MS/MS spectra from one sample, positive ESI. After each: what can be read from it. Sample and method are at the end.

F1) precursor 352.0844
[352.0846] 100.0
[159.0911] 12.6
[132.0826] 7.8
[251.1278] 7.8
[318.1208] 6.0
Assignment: Best ion formula, uncertain: C16H21Cl2NNaO2+. This ion alone may not settle the call. Observed at 3.6 min.

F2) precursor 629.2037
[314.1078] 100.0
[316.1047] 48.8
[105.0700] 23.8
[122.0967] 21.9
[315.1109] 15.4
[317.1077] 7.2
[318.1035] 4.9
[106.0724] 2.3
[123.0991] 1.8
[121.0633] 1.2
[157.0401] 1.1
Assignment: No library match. No confident formula. Small ions: 122.0967 C8H12N+, 105.0700 C8H9+. Observed at 4.8 min.

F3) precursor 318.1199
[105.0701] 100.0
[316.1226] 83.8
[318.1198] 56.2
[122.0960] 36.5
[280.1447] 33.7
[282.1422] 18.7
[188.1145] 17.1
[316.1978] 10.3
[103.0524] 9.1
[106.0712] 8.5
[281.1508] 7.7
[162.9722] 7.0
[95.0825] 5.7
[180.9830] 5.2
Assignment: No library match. No confident formula. Mass differences fit HCl to 282.1422. Small ions: 122.0960 C8H12N+, 105.0701 C8H9+. Observed at 4.7 min.

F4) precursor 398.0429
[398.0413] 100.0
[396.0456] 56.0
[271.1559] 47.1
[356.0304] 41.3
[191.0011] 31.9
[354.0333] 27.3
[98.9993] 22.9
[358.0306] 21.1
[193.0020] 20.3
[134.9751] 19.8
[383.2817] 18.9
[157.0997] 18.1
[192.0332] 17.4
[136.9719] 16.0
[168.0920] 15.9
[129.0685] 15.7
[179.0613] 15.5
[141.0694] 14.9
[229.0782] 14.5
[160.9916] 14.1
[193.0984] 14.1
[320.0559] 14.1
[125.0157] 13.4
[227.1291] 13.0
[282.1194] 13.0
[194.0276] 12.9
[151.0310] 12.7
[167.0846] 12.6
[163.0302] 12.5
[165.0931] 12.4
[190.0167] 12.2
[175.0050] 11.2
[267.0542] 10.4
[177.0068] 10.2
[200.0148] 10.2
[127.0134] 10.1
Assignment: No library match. No confident formula. Mass differences fit C2H2O to 356.0304. Small ions: 141.0694 C11H9+. Observed at 5.5 min.

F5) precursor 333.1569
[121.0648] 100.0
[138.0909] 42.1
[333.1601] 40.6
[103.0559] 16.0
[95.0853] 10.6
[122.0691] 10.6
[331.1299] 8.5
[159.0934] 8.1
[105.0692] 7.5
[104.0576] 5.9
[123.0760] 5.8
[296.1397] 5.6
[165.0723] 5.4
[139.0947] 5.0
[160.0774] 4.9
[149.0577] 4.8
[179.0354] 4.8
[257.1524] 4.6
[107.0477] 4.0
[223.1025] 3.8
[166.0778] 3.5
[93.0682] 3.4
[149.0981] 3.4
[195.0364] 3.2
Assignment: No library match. No confident formula. Small ions: 105.0692 C8H9+, 95.0853 C7H11+. Observed at 3.4 min.

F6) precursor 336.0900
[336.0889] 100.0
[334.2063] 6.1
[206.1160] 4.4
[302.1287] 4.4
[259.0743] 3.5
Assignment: The ion is C16H21Cl2NNaO+. This ion alone may not settle the call. Observed at 4.8 min.

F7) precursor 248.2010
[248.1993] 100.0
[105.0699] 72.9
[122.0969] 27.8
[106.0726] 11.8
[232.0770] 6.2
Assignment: [M+H]+ of C16H25NO; best candidate, uncertain: N-(2-phenylethyl)octanamide, CCCCCCCC(=O)NCCc1ccccc1. Estimated probability 0.56. Observed at 4.4 min.
Peak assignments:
- 248.1993 C16H26NO+ precursor
- 122.0969 C8H12N+
- 105.0699 C8H9+
Structure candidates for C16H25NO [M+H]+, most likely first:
- 56% N-(2-phenylethyl)octanamide, CCCCCCCC(=O)NCCc1ccccc1
- 44% none of these

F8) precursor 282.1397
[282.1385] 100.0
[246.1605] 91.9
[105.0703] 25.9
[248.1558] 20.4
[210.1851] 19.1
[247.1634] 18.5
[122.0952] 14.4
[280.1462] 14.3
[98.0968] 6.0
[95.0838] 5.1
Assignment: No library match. No confident formula. Observed at 4.6 min.

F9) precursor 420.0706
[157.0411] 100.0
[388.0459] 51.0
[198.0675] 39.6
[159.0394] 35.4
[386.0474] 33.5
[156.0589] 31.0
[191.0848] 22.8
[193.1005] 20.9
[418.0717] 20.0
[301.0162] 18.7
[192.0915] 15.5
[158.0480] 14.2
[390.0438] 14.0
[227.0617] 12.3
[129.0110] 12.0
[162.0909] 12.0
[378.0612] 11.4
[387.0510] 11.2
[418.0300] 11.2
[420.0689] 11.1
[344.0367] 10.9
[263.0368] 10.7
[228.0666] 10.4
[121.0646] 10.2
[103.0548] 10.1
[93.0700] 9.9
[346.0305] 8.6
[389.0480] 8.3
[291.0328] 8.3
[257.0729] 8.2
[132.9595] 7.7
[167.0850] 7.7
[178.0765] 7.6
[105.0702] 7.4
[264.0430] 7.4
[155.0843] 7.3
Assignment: Best ion formula, uncertain: C19H23Cl3NO3+. What was isolated is the M+2 isotope of that ion. Estimated probability 0.63. Observed at 5.5 min.

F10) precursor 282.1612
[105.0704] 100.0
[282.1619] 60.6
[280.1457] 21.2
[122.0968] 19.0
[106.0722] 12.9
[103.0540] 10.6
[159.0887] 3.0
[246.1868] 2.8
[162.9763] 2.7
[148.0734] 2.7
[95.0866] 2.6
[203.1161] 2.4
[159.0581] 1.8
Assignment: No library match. Ranked ion formulas (unconfirmed): C17H20N3O+, score 0.65; C16H25ClNO+, score 0.11. Top candidate: [M+H]+ of C17H19N3O. Assuming C17H20N3O+: assigned ions: 122.0968 C8H12N+, 105.0704 C8H9+, 103.0540 C8H7+. Observed at 4.1 min.

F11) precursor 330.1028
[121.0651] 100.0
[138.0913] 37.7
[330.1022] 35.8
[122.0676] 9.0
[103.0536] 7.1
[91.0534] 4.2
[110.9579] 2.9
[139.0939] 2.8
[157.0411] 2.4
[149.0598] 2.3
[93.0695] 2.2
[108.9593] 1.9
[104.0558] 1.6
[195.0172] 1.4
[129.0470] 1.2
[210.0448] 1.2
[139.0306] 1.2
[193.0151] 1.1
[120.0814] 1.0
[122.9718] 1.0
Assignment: Likely formula C16H21Cl2NO2 ([M+H]+, ion C16H22Cl2NO2+). Likely class: Phenols. Estimated probability 0.76. Observed at 3.6 min.
Peak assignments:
- 330.1022 C16H22Cl2NO2+ precursor
- 138.0913 C8H12NO+
- 121.0651 C8H9O+
- 103.0536 C8H7+
- 91.0534 C7H7+
Structure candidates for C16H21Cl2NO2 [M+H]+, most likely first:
- 17% O=C(CCCCCC=C(Cl)Cl)NCCc1ccc(O)cc1 (in silico)
- 83% none of these

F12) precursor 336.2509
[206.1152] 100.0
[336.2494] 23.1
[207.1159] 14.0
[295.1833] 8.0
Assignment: Likely formula C18H35NO3 ([M+Na]+, ion C18H35NNaO3+). Estimated probability 0.71. Observed at 5.3 min.
Peak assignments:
- 336.2494 C18H35NNaO3+ precursor
- 206.1152 C10H17NNaO2+
Structure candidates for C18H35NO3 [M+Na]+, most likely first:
- 34% N-palmitoylglycine, CCCCCCCCCCCCCCCC(=O)NCC(=O)O
- 3% 9-(nonanoylamino)nonanoic Acid, CCCCCCCCC(=O)NCCCCCCCCC(=O)O
- 63% none of these

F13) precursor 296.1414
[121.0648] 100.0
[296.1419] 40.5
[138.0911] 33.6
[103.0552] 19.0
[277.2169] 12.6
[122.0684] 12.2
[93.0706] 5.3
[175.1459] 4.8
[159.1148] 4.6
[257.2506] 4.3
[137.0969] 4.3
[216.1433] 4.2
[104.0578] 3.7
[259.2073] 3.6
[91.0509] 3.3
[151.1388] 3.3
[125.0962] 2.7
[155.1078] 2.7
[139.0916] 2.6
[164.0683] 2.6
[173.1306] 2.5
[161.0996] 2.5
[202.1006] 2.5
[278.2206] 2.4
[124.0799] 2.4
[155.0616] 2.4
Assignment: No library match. Ranked ion formulas (unconfirmed): C17H18N3O2+, score 0.13. Small ions: 103.0552 C8H7+, 93.0706 C7H9+. Observed at 3.3 min.

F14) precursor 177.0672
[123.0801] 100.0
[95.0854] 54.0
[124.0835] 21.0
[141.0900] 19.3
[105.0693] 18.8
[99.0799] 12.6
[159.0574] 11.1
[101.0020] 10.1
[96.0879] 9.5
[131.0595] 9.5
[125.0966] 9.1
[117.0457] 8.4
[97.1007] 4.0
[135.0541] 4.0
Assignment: Likely formula C8H13ClO2 ([M+H]+, ion C8H14ClO2+). Estimated probability 0.75. Observed at 3.3 min.
Peak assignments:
- 159.0574 C8H12ClO+
- 141.0900 C8H13O2+
- 125.0966 C8H13O+
- 123.0801 C8H11O+
- 117.0457 C6H10Cl+
- 105.0693 C8H9+
- 99.0799 C6H11O+
- 95.0854 C7H11+

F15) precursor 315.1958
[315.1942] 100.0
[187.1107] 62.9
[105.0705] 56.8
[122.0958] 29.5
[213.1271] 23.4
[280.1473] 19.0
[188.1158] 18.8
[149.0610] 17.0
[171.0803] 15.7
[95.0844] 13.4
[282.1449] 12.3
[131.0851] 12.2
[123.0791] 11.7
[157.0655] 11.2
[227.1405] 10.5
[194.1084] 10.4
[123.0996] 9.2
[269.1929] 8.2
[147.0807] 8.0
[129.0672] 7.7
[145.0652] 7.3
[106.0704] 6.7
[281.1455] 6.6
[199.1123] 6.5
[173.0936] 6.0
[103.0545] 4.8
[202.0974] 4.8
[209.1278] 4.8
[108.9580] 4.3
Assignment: Likely formula C20H26O3 ([M+H]+, ion C20H27O3+). Estimated probability 0.82. Observed at 4.7 min.
Peak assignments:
- 315.1942 C20H27O3+ precursor
- 213.1271 C15H17O+
- 199.1123 C14H15O+
- 194.1084 C15H14+•
- 187.1107 C13H15O+
- 171.0803 C12H11O+
- 157.0655 C11H9O+
- 147.0807 C10H11O+
- 145.0652 C10H9O+
- 131.0851 C10H11+
- 105.0705 C8H9+
- 103.0545 C8H7+
- 95.0844 C7H11+
Structure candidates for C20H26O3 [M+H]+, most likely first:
- 30% CC(C)c1ccc2c(c1)C(=O)CC1C(C)(C(=O)O)CCCC21C
- 17% CC(C)c1ccc2c(c1)C(=O)CC1C(C)(OC=O)CCCC21C
- 6% CC(C)c1ccc2c(c1)C(=O)CC1(C)C(C(=O)O)CCCC21C
- 4% 12-Oxograndiflorenic acid, C=C1CC23CCC4C(C)(C(=O)O)CCCC4(C)C2=CC(=O)C1C3
- 43% none of these

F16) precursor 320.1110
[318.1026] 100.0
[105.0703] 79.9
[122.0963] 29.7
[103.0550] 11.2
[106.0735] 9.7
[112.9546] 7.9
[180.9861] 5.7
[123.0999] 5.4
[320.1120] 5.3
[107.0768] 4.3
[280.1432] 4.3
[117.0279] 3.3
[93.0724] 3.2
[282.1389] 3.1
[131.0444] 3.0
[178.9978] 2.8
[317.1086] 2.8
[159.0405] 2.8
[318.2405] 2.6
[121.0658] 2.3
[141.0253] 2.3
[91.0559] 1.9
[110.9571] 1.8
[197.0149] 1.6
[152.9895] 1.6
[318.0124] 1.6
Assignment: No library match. No confident formula. Small ions: 122.0963 C8H12N+, 105.0703 C8H9+, 103.0550 C8H7+. Observed at 4.8 min.

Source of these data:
Organism: Cyanobacteria
Instrument: maXis
Title: Cyanobacteria Plate 32 33 34
